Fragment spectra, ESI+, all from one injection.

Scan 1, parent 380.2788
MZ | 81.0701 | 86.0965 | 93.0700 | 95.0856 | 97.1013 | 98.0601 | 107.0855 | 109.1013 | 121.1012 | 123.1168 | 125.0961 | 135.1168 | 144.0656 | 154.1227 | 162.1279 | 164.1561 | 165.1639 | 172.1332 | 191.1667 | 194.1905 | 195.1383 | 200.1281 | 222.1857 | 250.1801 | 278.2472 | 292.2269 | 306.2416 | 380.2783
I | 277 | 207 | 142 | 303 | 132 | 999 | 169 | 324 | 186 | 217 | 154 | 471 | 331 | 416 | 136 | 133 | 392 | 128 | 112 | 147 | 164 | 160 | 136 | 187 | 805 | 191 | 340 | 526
ann | C6H9+ | C5H12N+ | C7H9+ | C7H11+ | C7H13+ | C5H8NO+ | C8H11+ | C8H13+ | C9H13+ | C9H15+ | C8H13O+ | C10H15+ | C6H10NO3+ | C9H16NO+ | C11H16N+ | - | C12H21+ | C9H18NO2+ | C13H21N+• | C13H24N+ | C12H19O2+ | C10H18NO3+ | C14H24NO+ | C15H24NO2+ | C18H32NO+ | C18H30NO2+ (C4H8O2 lost) | C19H32NO2+ (C3H6O2 lost) | C22H38NO4+ (precursor)
What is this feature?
Ion formula probably C22H38NO4+. Estimated probability 0.81. It comes off at 5.7 min.

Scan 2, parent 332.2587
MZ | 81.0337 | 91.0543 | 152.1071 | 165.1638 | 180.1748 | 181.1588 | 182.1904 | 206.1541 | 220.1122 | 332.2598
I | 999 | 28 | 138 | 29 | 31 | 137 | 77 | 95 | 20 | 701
ann | C5H5O+ | - | C9H14NO+ | - | - | C12H21O+ | C12H24N+ | C13H20NO+ | - | C21H34NO2+ (precursor)
Identity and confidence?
Likely formula C21H33NO2 ([M+H]+, ion C21H34NO2+). Estimated probability 0.72. It comes off at 5.8 min.
Candidates, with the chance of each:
  CCC(=O)N(CCC(C(C)C)C1CCOC(C)(C)C1)Cc1ccco1 as [M+H-H2O]+: 0.17
  CC(=O)N(CCC1(CCC(C)C)CCOC(C)(C)C1)Cc1ccco1 as [M+H-H2O]+: 0.07
  CC(=CCCc1ccoc1)CCC=C(C)CCCN1CCOCC1 as [M+H]+: 0.03
  none of these: 0.73

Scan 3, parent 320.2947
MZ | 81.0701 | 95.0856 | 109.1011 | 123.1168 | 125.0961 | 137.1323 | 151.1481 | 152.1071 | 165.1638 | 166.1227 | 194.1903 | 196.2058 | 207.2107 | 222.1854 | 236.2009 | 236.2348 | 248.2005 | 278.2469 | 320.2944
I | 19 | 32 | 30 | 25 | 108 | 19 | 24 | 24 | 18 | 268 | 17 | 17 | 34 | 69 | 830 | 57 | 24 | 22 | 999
ann | - | - | - | - | C8H13O+ | - | - | - | - | C10H16NO+ | - | - | C15H27+ | C14H24NO+ (C7H14 lost) | C15H26NO+ (C6H12 lost) | - | - | - | C21H38NO+ (precursor)
Best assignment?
Likely formula C21H37NO ([M+H]+, ion C21H38NO+). Estimated probability 0.84. It comes off at 5.9 min.

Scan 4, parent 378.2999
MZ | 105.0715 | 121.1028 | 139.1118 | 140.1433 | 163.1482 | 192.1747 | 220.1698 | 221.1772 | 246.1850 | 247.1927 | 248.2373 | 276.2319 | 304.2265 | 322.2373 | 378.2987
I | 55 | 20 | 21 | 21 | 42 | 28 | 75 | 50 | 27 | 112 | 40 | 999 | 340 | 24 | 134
ann | - | - | - | - | C12H19+ | - | C14H22NO+ | - | - | C16H25NO+• | C17H30N+ | C18H30NO+ | C19H30NO2+ (C4H10O lost) | - | C23H40NO3+ (precursor)
Best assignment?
Ion formula probably C23H40NO3+. Estimated probability 0.87. It comes off at 5.7 min.

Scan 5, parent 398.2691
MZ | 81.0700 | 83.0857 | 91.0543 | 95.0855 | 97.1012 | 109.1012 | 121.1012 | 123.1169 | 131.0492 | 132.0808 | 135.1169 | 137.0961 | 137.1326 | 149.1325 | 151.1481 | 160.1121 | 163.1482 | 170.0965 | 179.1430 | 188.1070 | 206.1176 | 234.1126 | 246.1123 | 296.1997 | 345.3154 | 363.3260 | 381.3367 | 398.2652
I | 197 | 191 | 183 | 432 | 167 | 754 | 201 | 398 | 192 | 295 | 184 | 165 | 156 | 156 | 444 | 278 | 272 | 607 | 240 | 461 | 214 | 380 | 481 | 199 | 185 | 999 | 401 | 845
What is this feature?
By mass alone: 170.0965 C12H12N+, 163.1482 C12H19+, 160.1121 C11H14N+, 151.1481 C11H19+, 149.1325 C11H17+, 137.1326 C10H17+, 135.1169 C10H15+, 132.0808 C9H10N+, 123.1169 C9H15+, 121.1012 C9H13+, 109.1012 C8H13+, 97.1012 C7H13+, 95.0855 C7H11+, 91.0543 C7H7+, 83.0857 C6H11+, 81.0700 C6H9+. It comes off at 5.7 min.

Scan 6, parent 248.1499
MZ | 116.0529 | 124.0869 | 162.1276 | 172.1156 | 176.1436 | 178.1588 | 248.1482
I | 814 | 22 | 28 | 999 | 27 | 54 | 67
ann | C5H10NS+ | - | - | C9H18NS+ (C3H8S lost) | - | - | C12H26NS2+ (precursor)
What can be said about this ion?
Likely formula C12H25NS2 ([M+H]+, ion C12H26NS2+). Estimated probability 0.72. It comes off at 5.7 min.
Candidates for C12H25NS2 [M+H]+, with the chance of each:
  propyl N,N-bis(2-methylpropyl)carbamodithioate, CCCSC(=S)N(CC(C)C)CC(C)C: 0.12
  propyl N,N-dibutylcarbamodithioate, CCCCN(CCCC)C(=S)SCCC: 0.05
  none of these: 0.83

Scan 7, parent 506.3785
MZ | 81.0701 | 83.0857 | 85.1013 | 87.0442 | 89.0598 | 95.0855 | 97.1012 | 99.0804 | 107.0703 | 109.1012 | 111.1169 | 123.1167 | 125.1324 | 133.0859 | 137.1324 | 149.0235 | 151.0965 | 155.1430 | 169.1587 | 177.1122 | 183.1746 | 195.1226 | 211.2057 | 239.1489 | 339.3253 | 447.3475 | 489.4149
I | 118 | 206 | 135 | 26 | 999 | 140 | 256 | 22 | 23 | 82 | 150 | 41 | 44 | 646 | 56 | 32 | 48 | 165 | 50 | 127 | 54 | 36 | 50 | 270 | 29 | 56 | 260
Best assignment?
By mass alone: 137.1324 C10H17+, 111.1169 C8H15+, 109.1012 C8H13+, 97.1012 C7H13+, 95.0855 C7H11+, 89.0598 C4H9O2+, 85.1013 C6H13+, 83.0857 C6H11+, 81.0701 C6H9+. It comes off at 6.0 min.

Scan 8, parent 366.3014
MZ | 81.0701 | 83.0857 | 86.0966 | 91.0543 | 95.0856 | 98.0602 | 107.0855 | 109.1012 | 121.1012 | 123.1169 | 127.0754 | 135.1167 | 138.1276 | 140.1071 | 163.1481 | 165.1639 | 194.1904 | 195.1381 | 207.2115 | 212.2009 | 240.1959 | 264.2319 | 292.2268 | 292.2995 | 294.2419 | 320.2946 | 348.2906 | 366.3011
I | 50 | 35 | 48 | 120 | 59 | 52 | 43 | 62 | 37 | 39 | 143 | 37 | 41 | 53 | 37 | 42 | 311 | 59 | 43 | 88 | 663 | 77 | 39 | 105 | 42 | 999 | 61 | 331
ann | C6H9+ | - | C5H12N+ | C7H7+ | C7H11+ | C5H8NO+ | C8H11+ | C8H13+ | - | - | C7H11O2+ | - | C9H16N+ | C8H14NO+ | - | C12H21+ | C13H24N+ | C12H19O2+ | C15H27+ | C13H26NO+ | C14H26NO2+ | C17H30NO+ | - | C20H38N+ (C2H2O3 lost) | C18H32NO2+ (C4H8O lost) | C21H38NO+ (CH2O2 lost) | C22H38NO2+ (H2O lost) | C22H40NO3+ (precursor)
Annotation?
A weak lead: FA 16:2 amide of leucine, C22H39NO3, [M+H]+. Estimated probability 0.50. It comes off at 5.6 min.

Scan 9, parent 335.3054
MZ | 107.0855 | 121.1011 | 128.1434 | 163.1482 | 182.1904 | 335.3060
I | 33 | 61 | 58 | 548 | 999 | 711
ann | - | C9H13+ | C8H18N+ | C12H19+ | C12H24N+ | C21H39N2O+ (precursor)
What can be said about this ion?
Likely formula C21H38N2O ([M+H]+, ion C21H39N2O+). Estimated probability 0.72. It comes off at 6.0 min.

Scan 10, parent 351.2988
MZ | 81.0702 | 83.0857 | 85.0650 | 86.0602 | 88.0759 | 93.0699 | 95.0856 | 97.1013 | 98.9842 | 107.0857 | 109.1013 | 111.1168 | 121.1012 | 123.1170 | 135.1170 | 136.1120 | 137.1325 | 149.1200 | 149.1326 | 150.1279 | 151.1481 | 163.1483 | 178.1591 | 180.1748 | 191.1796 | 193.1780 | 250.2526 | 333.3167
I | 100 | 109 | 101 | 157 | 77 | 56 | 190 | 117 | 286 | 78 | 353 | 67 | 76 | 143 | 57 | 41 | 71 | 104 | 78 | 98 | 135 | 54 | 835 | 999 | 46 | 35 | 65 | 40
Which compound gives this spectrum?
Ranked ion formulas (unconfirmed): C21H39N2O2+ (93% of fragment height). By mass alone: 163.1483 C12H19+, 151.1481 C11H19+, 150.1279 C10H16N+, 149.1326 C11H17+, 137.1325 C10H17+, 135.1170 C10H15+, 123.1170 C9H15+, 121.1012 C9H13+, 111.1168 C8H15+, 109.1013 C8H13+, 107.0857 C8H11+, 97.1013 C7H13+, 95.0856 C7H11+, 93.0699 C7H9+, 88.0759 C4H10NO+, 86.0602 C4H8NO+, 85.0650 C5H9O+, 83.0857 C6H11+, 81.0702 C6H9+. It comes off at 5.8 min.

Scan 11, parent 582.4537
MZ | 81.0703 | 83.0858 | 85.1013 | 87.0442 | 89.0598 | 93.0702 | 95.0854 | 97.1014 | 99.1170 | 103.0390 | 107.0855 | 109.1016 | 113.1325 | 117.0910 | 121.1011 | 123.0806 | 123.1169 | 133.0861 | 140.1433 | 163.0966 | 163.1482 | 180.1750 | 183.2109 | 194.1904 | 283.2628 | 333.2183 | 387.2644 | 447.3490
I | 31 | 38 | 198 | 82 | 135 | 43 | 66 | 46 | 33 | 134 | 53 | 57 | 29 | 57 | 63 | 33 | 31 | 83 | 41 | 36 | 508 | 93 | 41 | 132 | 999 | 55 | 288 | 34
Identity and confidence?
Ranked ion formulas (unconfirmed): C37H60NO4+ (89% of fragment height). By mass alone: 163.1482 C12H19+, 121.1011 C9H13+, 109.1016 C8H13+, 107.0855 C8H11+, 103.0390 C4H7O3+, 95.0854 C7H11+, 89.0598 C4H9O2+, 87.0442 C4H7O2+, 85.1013 C6H13+. It comes off at 5.8 min.

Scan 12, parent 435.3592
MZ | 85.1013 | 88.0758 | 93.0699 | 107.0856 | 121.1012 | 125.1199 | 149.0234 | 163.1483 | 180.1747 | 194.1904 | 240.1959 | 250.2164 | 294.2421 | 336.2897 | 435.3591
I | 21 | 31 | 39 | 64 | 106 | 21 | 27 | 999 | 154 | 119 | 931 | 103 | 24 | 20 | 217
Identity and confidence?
Ion formula probably C29H48NaO+. Another ion of the same compound would help confirm this. It comes off at 5.7 min.

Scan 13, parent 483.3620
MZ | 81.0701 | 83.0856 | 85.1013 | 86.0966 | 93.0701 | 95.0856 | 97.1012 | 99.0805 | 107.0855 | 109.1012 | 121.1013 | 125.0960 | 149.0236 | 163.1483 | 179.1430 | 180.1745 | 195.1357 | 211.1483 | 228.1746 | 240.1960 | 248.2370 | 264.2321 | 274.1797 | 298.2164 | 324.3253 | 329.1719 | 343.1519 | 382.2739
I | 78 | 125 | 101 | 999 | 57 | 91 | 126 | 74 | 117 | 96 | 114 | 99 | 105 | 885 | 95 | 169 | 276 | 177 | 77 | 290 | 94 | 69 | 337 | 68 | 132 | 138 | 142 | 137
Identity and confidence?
By mass alone: 163.1483 C12H19+, 121.1013 C9H13+, 109.1012 C8H13+, 107.0855 C8H11+, 97.1012 C7H13+, 95.0856 C7H11+, 93.0701 C7H9+, 86.0966 C5H12N+, 85.1013 C6H13+, 83.0856 C6H11+, 81.0701 C6H9+. It comes off at 5.8 min.

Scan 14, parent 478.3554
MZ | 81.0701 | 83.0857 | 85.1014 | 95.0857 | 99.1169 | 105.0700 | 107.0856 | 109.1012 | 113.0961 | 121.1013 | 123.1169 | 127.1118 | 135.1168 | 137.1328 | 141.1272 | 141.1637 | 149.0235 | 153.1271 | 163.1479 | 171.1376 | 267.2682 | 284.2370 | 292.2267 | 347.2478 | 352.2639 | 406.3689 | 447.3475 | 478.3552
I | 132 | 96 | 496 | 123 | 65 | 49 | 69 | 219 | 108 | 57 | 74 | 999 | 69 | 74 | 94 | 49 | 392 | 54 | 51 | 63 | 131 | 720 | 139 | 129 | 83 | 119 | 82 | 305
ann | C6H9+ | C6H11+ | C6H13+ | C7H11+ | C7H15+ | C8H9+ | C8H11+ | C8H13+ | C7H13O+ | C9H13+ | C9H15+ | C8H15O+ | C10H15+ | C10H17+ | C9H17O+ | C10H21+ | C8H5O3+ | C10H17O+ | C12H19+ | C10H19O2+ | C18H35O+ | C20H30N+ | C18H30NO2+ | - | - | C26H48NO2+ (C2O3 lost) | - | C28H48NO5+ (precursor)
What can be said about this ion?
Ion formula probably C28H48NO5+. This scan alone may not settle the call. Estimated probability 0.82. It comes off at 5.7 min.

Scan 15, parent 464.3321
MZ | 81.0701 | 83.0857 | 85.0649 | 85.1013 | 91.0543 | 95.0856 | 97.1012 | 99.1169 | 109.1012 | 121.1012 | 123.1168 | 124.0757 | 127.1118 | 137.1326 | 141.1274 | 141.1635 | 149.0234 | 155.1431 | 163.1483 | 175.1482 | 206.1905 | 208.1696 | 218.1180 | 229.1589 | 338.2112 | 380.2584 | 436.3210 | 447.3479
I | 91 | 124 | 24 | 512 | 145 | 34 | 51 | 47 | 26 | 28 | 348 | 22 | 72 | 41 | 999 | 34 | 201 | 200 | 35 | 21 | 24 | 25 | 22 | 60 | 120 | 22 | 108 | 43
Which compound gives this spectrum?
By mass alone: 123.1168 C9H15+, 97.1012 C7H13+, 91.0543 C7H7+, 85.1013 C6H13+, 83.0857 C6H11+, 81.0701 C6H9+. It comes off at 5.8 min.

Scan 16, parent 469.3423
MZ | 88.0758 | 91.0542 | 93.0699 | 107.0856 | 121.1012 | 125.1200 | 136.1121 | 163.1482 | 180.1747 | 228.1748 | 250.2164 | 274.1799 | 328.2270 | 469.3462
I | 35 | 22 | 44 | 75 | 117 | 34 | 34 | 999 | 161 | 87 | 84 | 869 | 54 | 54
ann | - | - | C7H9+ | C8H11+ | C9H13+ | - | - | C12H19+ | C12H22N+ | C16H22N+ | C16H28NO+ | C17H24NO2+ | C21H30NO2+ | C29H45N2O3+ (precursor)
Annotation?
Likely formula C29H44N2O3 ([M+H]+, ion C29H45N2O3+). Likely class: Carboxylic acids and derivatives. Estimated probability 0.76. It comes off at 5.7 min.

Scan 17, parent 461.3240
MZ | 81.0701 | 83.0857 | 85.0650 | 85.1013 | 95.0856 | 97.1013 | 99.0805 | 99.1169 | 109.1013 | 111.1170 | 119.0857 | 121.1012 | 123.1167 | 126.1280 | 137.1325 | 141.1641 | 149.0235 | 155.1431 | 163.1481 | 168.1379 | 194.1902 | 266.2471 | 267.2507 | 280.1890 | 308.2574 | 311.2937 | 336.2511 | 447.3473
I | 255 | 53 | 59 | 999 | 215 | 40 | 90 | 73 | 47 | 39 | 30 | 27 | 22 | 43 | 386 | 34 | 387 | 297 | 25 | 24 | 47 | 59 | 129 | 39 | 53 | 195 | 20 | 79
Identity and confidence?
By mass alone: 137.1325 C10H17+, 99.1169 C7H15+, 95.0856 C7H11+, 85.1013 C6H13+, 85.0650 C5H9O+, 83.0857 C6H11+, 81.0701 C6H9+. It comes off at 6.0 min.

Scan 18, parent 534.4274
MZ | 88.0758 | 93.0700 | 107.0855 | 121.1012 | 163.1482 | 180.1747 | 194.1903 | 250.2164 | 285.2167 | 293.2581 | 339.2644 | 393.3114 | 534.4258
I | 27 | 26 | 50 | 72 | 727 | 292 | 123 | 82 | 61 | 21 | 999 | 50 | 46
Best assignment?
Ranked ion formulas (unconfirmed): C31H56N3O4+ (100% of fragment height). The first would be C31H55N3O4 as [M+H]+. Assuming C31H56N3O4+: assigned ions: 393.3114 C23H41N2O3+, 339.2644 C19H35N2O3+, 285.2167 C15H29N2O3+, 250.2164 C16H28NO+, 194.1903 C13H24N+, 180.1747 C12H22N+, 163.1482 C12H19+, 121.1012 C9H13+, 107.0855 C8H11+. It comes off at 5.7 min.

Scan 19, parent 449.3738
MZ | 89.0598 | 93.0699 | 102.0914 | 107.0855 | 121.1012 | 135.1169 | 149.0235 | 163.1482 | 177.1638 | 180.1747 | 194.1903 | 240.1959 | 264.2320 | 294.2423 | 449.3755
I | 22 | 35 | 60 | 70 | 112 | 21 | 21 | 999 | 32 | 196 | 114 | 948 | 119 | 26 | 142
ann | - | - | C5H12NO+ | C8H11+ | C9H13+ | - | - | C12H19+ | - | C12H22N+ | C13H24N+ | C14H26NO2+ | C17H30NO+ | - | C27H49N2O3+ (precursor)
What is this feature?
Ion formula probably C27H49N2O3+. Estimated probability 0.51. It comes off at 5.8 min.

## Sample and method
Source: Amycolatopsis
Instrument: Q-Exactive
Preparation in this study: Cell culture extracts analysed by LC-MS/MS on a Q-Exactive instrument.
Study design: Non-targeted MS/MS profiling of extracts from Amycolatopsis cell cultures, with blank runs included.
Method: Q-Exactive LC-MS/MS
Material: cell culture extract
Data set: Amycolatopsis Extracts
Repository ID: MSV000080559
